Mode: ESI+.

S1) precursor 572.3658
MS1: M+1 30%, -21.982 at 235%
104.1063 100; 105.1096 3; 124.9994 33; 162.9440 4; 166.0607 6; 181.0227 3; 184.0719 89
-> Tentatively the lipid LPC 22:4 (C30H54NO7P, [M+H]+). Retention time: 571 s. Energy setting: 43.
Peak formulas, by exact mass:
m/z 104.1063 C5H14NO+
m/z 124.9994 C2H6O4P+
m/z 166.0607 C5H13NO3P+
m/z 184.0719 C5H15NO4P+

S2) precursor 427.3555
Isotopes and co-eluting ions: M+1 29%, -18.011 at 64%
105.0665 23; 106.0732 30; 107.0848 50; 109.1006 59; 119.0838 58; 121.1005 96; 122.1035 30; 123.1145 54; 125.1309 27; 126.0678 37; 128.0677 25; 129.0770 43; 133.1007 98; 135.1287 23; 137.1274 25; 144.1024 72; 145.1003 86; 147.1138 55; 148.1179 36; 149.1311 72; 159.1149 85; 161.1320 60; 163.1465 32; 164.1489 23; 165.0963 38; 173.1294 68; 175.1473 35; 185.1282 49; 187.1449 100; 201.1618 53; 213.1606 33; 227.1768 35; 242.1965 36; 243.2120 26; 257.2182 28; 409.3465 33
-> Best ion formula, uncertain: C29H47O2+. Retention time: 571 s. Energy setting: 32.

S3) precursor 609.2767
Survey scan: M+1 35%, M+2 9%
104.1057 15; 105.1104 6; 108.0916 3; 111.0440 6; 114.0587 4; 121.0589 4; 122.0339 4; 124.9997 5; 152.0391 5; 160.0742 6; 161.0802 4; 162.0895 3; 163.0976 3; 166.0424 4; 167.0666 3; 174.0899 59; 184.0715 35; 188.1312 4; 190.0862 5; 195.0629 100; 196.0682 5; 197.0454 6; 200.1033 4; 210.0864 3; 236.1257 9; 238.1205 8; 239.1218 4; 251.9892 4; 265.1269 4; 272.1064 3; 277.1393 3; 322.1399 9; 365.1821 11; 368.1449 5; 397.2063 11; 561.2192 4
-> Small ions: 111.0440 C6H7O2+, 104.1057 C5H14NO+. Formula: undetermined. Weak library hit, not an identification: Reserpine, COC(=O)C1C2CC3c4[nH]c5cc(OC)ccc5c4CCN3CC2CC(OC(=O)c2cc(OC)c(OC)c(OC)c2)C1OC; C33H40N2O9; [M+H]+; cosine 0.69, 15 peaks. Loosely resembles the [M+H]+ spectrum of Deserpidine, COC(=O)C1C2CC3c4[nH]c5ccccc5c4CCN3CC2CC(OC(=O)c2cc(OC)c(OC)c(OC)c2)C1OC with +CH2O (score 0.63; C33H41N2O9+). Retention time: 572 s. Energy setting: 46.

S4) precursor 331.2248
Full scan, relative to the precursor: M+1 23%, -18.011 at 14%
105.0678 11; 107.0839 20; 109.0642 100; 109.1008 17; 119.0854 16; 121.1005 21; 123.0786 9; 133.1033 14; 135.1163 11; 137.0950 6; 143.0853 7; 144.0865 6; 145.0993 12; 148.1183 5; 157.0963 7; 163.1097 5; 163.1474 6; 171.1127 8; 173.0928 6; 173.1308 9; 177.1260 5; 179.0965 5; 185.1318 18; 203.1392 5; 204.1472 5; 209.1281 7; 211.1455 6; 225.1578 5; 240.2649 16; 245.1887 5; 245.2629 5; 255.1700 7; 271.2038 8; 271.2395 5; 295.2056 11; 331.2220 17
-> Tentatively hydroxyprogesterone, CC(=O)C1(O)CCC2C3CCC4=CC(=O)CCC4(C)C3CCC21C (C21H30O3, [M+H]+). Retention time: 573 s. Energy setting: 24.
Peak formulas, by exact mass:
m/z 107.0839 C8H11+
m/z 109.0642 C7H9O+
m/z 109.1008 C8H13+
m/z 119.0854 C9H11+
m/z 121.1005 C9H13+
m/z 135.1163 C10H15+
m/z 137.0950 C9H13O+
m/z 143.0853 C11H11+
m/z 145.0993 C11H13+
m/z 163.1097 C11H15O+
m/z 163.1474 C12H19+
m/z 173.1308 C13H17+
m/z 177.1260 C12H17O+
m/z 185.1318 C14H17+
m/z 211.1455 C16H19+
m/z 245.1887 C17H25O+
m/z 271.2038 C19H27O+
m/z 331.2220 C21H31O3+ (precursor)
Structure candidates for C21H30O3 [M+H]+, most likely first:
hydroxyprogesterone, CC(=O)C1(O)CCC2C3CCC4=CC(=O)CCC4(C)C3CCC21C, p=0.53
16alpha-hydroxyprogesterone, CC(=O)C1C(O)CC2C3CCC4=CC(=O)CCC4(C)C3CCC21C, p=0.11
CC(=O)C1CCC2(O)C3CCC4=CC(=O)CCC4(C)C3CCC12C, p=0.05
CC(=O)C1(O)CC(C)C2C3CCC4=CC(=O)CCC4C3CCC21C, p=0.05
15beta-Hydroxyprogesterone, CC(=O)C1CC(O)C2C3CCC4=CC(=O)CCC4(C)C3CCC12C, p=0.03
none of these, p=0.23

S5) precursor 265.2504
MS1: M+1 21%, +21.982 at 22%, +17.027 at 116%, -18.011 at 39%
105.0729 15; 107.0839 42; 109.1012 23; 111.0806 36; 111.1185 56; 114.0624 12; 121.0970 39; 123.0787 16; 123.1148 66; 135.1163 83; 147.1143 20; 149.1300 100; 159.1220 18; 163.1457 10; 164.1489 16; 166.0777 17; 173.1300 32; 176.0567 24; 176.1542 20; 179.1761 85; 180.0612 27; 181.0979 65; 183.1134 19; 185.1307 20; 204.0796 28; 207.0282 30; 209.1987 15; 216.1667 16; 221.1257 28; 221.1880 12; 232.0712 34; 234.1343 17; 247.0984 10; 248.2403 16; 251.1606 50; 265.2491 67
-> Best ion formula, uncertain: C18H33O+. Much of the strong signal is not assigned to this ion. Retention time: 574 s. Energy setting: 19.

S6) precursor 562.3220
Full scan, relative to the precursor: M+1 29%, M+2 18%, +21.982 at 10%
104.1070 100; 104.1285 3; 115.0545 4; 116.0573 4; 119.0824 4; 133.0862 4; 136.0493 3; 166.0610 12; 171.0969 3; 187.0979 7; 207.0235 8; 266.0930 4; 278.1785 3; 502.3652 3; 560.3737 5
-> Tentatively the lipid LPC 18:0 or its isomer PC O-18:0 (C26H54NO7P, [M+K]+). This ion alone may not settle the call. Retention time: 574 s. Energy setting: 43.
Peak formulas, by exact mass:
m/z 104.1070 C5H14NO+

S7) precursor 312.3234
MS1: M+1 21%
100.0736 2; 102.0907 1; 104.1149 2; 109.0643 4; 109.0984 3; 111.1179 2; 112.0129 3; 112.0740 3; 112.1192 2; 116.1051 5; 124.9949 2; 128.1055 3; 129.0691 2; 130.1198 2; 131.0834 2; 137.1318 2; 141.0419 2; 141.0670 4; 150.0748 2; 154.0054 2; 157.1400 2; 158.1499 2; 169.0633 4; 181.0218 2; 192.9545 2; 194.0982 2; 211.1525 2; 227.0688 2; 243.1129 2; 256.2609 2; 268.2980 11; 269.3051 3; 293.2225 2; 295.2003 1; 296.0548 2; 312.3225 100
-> Best ion formula, uncertain: C20H42NO+. Retention time: 583 s. Energy setting: 23.

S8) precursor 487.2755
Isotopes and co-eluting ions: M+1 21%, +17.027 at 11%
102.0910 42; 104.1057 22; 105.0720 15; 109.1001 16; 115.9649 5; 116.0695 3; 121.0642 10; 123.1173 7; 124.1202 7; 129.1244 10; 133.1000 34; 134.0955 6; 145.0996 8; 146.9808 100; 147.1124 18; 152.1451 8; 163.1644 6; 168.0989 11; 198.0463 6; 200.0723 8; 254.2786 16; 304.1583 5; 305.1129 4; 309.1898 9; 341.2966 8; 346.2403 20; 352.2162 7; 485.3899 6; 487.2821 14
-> Small ions: 145.0996 C11H13+, 134.0955 C9H12N+, 133.1000 C10H13+, 121.0642 C8H9O+, 109.1001 C8H13+, 104.1057 C5H14NO+, 102.0910 C5H12NO+. Formula: undetermined. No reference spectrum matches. Retention time: 583 s. Energy setting: 37.

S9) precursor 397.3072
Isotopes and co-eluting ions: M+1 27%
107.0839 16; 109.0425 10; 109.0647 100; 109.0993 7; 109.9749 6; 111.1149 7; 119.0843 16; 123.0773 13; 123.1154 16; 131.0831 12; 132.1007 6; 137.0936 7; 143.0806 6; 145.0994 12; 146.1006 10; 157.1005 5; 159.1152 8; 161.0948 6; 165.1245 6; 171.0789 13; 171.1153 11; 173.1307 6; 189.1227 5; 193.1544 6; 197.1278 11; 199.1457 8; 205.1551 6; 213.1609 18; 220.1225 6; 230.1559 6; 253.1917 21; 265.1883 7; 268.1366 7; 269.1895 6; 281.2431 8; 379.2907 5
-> Best ion formula, uncertain: C27H41O2+. Likely class: Steroids and steroid derivatives. Retention time: 586 s. Energy setting: 29.
Peak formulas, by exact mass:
m/z 107.0839 C8H11+
m/z 109.0647 C7H9O+
m/z 119.0843 C9H11+
m/z 123.1154 C9H15+
m/z 145.0994 C11H13+
m/z 157.1005 C12H13+
m/z 159.1152 C12H15+
m/z 161.0948 C11H13O+
m/z 171.0789 C12H11O+
m/z 171.1153 C13H15+
m/z 173.1307 C13H17+
m/z 199.1457 C15H19+
m/z 269.1895 C19H25O+

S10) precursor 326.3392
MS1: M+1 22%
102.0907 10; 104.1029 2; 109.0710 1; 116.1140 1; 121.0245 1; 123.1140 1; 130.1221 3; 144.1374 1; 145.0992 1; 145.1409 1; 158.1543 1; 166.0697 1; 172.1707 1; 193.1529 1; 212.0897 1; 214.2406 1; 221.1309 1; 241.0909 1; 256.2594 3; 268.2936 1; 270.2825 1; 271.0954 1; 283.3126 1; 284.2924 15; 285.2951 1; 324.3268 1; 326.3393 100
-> Ion C21H44NO+, likely [M+H]+ of C21H43NO; structure open. Likely class: Fatty Acyls. Retention time: 587 s. Energy setting: 24.
Peak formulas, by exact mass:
m/z 102.0907 C5H12NO+
m/z 130.1221 C7H16NO+
m/z 144.1374 C8H18NO+
m/z 284.2924 C18H38NO+
m/z 326.3393 C21H44NO+ (precursor)
Structure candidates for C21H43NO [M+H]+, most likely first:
N-propyloctadecanamide, CCCCCCCCCCCCCCCCCC(=O)NCCC, p=0.19
N-hexadecylpentanamide, CCCCCCCCCCCCCCCCNC(=O)CCCC, p=0.05
none of these, p=0.76

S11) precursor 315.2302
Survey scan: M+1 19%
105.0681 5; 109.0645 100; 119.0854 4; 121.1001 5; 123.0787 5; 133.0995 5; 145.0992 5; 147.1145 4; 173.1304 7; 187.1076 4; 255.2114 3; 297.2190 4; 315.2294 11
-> Tentatively progesterone, CC(=O)C1CCC2C3CCC4=CC(=O)CCC4(C)C3CCC12C (C21H30O2, [M+H]+). Retention time: 589 s. Energy setting: 23.
Peak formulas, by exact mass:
m/z 109.0645 C7H9O+
m/z 121.1001 C9H13+
m/z 123.0787 C8H11O+
m/z 133.0995 C10H13+
m/z 145.0992 C11H13+
m/z 173.1304 C13H17+
m/z 297.2190 C21H29O+
m/z 315.2294 C21H31O2+ (precursor)
Structure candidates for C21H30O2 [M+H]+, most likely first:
progesterone, CC(=O)C1CCC2C3CCC4=CC(=O)CCC4(C)C3CCC12C, p=0.58
C=C1CCC(O)CC1=CC=C1CCCC2(C)C(C(C)=O)CCC12, p=0.08
CC(=O)C1CCC2C1CCC1(C)C2CCC2=CC(=O)CCC21C, p=0.07
CC(C)C12CCC3C(CCC4=CC(=O)CCC43C)C1CCC2=O, p=0.04
none of these, p=0.23

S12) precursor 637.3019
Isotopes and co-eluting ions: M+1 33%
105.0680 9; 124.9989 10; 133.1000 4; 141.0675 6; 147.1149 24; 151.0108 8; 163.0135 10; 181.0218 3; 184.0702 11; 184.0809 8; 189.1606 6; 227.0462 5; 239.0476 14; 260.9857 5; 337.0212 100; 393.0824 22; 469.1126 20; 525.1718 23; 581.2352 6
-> Best ion formula, uncertain: C33H51O8P2+. Retention time: 589 s. Energy setting: 49.
Peak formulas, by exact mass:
m/z 124.9989 C2H6O4P+
m/z 133.1000 C10H13+
m/z 141.0675 C4H14O3P+
m/z 147.1149 C11H15+
m/z 163.0135 C5H8O4P+
m/z 227.0462 C10H12O4P+
m/z 260.9857 C12H7O3P2+
m/z 337.0212 C11H15O8P2+
m/z 393.0824 C15H23O8P2+
m/z 469.1126 C21H27O8P2+
Structure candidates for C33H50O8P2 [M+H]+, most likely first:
CC(C)(C)c1ccc(OP2(=O)OCC3(CO2)COP(=O)(Oc2ccc(C(C)(C)C)cc2C(C)(C)C)OC3)c(C(C)(C)C)c1, p=0.26
CC(C)(C)c1cccc(C(C)(C)C)c1OP1(=O)OCC2(CO1)COP(=O)(Oc1c(C(C)(C)C)cccc1C(C)(C)C)OC2 (in silico), p=0.07
none of these, p=0.67

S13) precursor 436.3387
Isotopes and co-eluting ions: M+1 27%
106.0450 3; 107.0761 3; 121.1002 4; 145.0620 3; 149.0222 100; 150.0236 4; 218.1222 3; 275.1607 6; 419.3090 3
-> Best ion formula, uncertain: C26H46NO4+. Retention time: 592 s. Energy setting: 32.
Peak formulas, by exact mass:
m/z 149.0222 C8H5O3+

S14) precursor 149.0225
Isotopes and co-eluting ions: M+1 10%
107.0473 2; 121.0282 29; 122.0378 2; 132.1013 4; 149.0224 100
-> The ion is C8H5O3+. This scan alone may not settle the call. Retention time: 593 s. Energy setting: 9.
Peak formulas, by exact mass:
m/z 121.0282 C7H5O2+
m/z 149.0224 C8H5O3+ (precursor)

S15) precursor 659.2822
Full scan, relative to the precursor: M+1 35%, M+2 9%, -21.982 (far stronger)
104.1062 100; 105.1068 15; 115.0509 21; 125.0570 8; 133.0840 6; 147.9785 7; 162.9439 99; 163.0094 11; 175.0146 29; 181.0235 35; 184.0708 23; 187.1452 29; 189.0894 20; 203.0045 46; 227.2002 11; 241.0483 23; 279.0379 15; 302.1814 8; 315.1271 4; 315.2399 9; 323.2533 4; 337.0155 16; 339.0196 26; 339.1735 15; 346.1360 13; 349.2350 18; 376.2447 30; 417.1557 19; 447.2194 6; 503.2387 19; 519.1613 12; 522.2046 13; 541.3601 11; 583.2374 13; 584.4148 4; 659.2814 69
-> Best ion formula, uncertain: C33H50NaO8P2+. This ion alone may not settle the call. Retention time: 594 s. Energy setting: 50.

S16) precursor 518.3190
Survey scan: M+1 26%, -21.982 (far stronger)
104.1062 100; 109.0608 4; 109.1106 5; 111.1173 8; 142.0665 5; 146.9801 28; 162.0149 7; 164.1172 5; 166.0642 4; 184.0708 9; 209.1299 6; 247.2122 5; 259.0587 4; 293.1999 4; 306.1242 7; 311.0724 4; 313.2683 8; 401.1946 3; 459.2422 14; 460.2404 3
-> Likely the lipid LPC 16:0 (C24H50NO7P, [M+Na]+). Retention time: 594 s. Energy setting: 39.
Peak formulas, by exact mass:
m/z 104.1062 C5H14NO+
m/z 109.0608 C5H10NaO+
m/z 146.9801 C2H5NaO4P+

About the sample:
Sample origin: Homo sapiens
Acquired on: Agilent 6550 QTOF
Method: RPLC positive mode
Material: follicular fluid
Sample: fertility status: Control; sample source: Follicular fluid
Dataset: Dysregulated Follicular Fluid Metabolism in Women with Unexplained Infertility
